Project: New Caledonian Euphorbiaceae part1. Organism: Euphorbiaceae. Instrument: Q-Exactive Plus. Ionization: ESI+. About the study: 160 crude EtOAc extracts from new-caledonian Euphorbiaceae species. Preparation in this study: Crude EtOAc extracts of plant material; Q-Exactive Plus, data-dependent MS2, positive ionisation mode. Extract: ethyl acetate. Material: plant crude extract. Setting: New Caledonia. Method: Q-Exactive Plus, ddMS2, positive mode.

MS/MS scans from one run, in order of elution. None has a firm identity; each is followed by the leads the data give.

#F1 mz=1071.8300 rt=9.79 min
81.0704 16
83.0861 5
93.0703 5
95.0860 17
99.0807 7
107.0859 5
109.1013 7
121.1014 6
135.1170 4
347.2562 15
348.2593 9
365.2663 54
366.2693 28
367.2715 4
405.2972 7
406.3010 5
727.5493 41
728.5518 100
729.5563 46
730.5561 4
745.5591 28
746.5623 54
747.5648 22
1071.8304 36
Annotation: By mass alone: 109.1013 C8H13+, 99.0807 C6H11O+, 95.0860 C7H11+, 81.0704 C6H9+. Formula: undetermined. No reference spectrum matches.

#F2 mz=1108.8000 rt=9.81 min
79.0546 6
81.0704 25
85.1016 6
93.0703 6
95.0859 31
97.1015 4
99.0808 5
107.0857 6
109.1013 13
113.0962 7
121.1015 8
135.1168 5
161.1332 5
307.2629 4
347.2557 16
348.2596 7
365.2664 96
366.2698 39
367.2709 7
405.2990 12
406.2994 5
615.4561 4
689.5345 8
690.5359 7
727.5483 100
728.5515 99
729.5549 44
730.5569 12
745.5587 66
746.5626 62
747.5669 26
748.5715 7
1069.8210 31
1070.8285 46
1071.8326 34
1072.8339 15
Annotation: By mass alone: 113.0962 C7H13O+, 109.1013 C8H13+, 107.0857 C8H11+, 95.0859 C7H11+, 93.0703 C7H9+, 85.1016 C6H13+, 81.0704 C6H9+, 79.0546 C6H7+. Formula: undetermined. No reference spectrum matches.

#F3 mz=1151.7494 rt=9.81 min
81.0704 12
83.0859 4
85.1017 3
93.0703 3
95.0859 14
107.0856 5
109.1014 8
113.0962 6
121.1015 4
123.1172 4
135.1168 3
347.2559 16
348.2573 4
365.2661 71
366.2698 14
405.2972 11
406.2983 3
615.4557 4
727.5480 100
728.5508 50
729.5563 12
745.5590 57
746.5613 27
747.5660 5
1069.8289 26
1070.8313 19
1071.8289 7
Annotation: By mass alone: 113.0962 C7H13O+, 109.1014 C8H13+, 107.0856 C8H11+, 95.0859 C7H11+, 81.0704 C6H9+. Formula: undetermined. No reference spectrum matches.

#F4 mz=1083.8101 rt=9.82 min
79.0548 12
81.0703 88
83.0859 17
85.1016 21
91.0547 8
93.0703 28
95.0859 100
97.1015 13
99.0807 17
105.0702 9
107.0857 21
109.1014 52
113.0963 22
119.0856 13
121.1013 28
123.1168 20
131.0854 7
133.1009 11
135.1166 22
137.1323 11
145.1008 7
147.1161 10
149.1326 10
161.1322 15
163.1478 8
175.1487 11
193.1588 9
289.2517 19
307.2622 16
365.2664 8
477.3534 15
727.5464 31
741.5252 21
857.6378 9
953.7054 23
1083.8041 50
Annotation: By mass alone: 161.1322 C12H17+, 149.1326 C11H17+, 137.1323 C10H17+, 133.1009 C10H13+, 131.0854 C10H11+, 119.0856 C9H11+, 113.0963 C7H13O+, 109.1014 C8H13+, 107.0857 C8H11+, 105.0702 C8H9+, 99.0807 C6H11O+, 97.1015 C7H13+, 95.0859 C7H11+, 93.0703 C7H9+, 91.0547 C7H7+, 85.1016 C6H13+, 83.0859 C6H11+, 81.0703 C6H9+, 79.0548 C6H7+. Formula: undetermined. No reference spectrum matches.

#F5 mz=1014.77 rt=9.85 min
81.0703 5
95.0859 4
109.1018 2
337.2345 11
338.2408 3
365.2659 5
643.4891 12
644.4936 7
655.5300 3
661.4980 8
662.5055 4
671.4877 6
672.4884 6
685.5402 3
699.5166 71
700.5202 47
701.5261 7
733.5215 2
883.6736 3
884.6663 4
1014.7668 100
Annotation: By mass alone: 95.0859 C7H11+, 81.0703 C6H9+. Formula: undetermined. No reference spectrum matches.

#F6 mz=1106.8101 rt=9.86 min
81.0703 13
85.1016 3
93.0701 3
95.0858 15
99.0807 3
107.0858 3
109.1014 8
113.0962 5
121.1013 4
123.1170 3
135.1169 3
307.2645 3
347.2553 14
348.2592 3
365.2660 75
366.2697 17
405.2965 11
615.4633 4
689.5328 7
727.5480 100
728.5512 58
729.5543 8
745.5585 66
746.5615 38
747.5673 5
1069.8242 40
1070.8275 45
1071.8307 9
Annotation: By mass alone: 109.1014 C8H13+, 95.0858 C7H11+, 81.0703 C6H9+. Formula: undetermined. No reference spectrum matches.

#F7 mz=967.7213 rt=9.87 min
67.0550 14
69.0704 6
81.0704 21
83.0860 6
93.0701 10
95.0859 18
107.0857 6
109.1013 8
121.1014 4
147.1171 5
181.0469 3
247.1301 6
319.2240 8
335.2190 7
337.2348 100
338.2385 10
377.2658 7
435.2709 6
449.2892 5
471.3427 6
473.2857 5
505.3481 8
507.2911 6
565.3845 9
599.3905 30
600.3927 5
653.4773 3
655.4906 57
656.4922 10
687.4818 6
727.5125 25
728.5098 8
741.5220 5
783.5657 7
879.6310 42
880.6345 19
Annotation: By mass alone: 147.1171 C11H15+, 109.1013 C8H13+, 107.0857 C8H11+, 95.0859 C7H11+, 93.0701 C7H9+, 83.0860 C6H11+, 81.0704 C6H9+, 69.0704 C5H9+. Formula: undetermined. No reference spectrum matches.

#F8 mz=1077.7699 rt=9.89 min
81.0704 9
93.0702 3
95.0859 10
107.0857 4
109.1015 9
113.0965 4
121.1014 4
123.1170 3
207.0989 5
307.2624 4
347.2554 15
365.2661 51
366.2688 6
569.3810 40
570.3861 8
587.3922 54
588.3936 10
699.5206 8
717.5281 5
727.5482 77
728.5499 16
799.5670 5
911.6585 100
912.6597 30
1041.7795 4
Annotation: By mass alone: 109.1015 C8H13+, 95.0859 C7H11+, 81.0704 C6H9+. Formula: undetermined. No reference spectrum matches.

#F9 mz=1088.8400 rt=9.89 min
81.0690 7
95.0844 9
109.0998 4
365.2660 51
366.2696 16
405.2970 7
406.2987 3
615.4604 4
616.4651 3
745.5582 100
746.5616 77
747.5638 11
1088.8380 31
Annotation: C63H116NaO12+; most likely C63H116O12 as [M+Na]+. No structure assigned. Likely class: Glycerolipids. The selected precursor is its M+1 isotope peak. Estimated probability 0.82.

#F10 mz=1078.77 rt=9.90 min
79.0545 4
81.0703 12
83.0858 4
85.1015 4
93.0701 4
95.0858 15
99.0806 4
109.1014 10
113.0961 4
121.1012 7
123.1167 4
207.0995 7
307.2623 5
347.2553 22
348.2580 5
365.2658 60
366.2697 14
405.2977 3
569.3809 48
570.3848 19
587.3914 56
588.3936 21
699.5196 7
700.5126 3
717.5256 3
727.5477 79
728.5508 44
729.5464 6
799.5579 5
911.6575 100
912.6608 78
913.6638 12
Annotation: By mass alone: 109.1014 C8H13+, 95.0858 C7H11+, 81.0703 C6H9+. Formula: undetermined. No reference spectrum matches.

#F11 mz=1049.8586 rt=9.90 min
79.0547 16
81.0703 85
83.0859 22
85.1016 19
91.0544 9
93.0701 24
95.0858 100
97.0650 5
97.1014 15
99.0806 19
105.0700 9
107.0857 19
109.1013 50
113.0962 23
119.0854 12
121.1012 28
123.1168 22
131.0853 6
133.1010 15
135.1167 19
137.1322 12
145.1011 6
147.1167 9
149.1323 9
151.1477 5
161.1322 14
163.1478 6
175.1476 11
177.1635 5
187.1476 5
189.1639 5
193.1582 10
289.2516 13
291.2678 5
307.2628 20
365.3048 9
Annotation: By mass alone: 161.1322 C12H17+, 149.1323 C11H17+, 147.1167 C11H15+, 145.1011 C11H13+, 137.1322 C10H17+, 133.1010 C10H13+, 131.0853 C10H11+, 119.0854 C9H11+, 113.0962 C7H13O+, 109.1013 C8H13+, 107.0857 C8H11+, 105.0700 C8H9+, 99.0806 C6H11O+, 97.1014 C7H13+, 97.0650 C6H9O+, 95.0858 C7H11+, 93.0701 C7H9+, 91.0544 C7H7+, 85.1016 C6H13+, 83.0859 C6H11+, 81.0703 C6H9+, 79.0547 C6H7+. Formula: undetermined. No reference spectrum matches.

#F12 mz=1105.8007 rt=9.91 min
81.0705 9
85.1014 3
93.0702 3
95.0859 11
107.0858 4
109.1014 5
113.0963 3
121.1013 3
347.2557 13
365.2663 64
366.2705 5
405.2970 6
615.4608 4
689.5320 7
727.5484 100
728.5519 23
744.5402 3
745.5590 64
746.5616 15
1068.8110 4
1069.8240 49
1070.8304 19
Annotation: By mass alone: 95.0859 C7H11+, 81.0705 C6H9+. Formula: undetermined. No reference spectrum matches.

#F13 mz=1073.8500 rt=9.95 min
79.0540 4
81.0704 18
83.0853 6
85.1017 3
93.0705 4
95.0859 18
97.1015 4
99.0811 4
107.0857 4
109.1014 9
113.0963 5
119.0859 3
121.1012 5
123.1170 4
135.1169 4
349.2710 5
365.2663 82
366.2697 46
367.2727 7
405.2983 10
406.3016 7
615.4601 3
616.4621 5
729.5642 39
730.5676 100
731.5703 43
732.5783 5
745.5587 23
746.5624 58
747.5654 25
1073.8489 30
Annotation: By mass alone: 113.0963 C7H13O+, 109.1014 C8H13+, 95.0859 C7H11+, 83.0853 C6H11+, 81.0704 C6H9+. Formula: undetermined. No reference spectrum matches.

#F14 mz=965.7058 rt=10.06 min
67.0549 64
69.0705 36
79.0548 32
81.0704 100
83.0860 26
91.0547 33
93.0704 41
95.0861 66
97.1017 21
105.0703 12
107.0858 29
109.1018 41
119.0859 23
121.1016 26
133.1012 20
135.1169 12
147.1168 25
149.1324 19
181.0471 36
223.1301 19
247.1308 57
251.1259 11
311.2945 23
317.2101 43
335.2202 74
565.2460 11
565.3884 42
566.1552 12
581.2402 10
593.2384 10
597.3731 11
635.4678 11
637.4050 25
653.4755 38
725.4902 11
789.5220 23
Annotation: By mass alone: 149.1324 C11H17+, 147.1168 C11H15+, 133.1012 C10H13+, 119.0859 C9H11+, 109.1018 C8H13+, 107.0858 C8H11+, 105.0703 C8H9+, 97.1017 C7H13+, 95.0861 C7H11+, 93.0704 C7H9+, 91.0547 C7H7+, 83.0860 C6H11+, 81.0704 C6H9+, 79.0548 C6H7+, 69.0705 C5H9+. Commonly read as 91.0547 (benzyl or tropylium), though other structures fit. Formula: undetermined. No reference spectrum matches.

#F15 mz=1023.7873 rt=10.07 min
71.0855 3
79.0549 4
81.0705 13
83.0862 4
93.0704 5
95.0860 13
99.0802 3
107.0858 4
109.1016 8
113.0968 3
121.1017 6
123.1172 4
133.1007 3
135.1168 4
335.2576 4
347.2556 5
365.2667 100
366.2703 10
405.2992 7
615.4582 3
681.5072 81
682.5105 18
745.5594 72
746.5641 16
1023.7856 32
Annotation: By mass alone: 109.1016 C8H13+, 95.0860 C7H11+, 93.0704 C7H9+, 81.0705 C6H9+. Formula: undetermined. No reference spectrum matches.

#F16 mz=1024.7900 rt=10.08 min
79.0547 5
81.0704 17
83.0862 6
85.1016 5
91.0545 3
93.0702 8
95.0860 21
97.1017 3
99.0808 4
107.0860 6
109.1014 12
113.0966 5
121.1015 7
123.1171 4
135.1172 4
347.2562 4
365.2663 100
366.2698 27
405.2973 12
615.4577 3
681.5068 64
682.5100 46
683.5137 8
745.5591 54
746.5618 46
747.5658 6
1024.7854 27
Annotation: By mass alone: 113.0966 C7H13O+, 109.1014 C8H13+, 107.0860 C8H11+, 95.0860 C7H11+, 93.0702 C7H9+, 83.0862 C6H11+, 81.0704 C6H9+, 79.0547 C6H7+. Formula: undetermined. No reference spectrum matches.
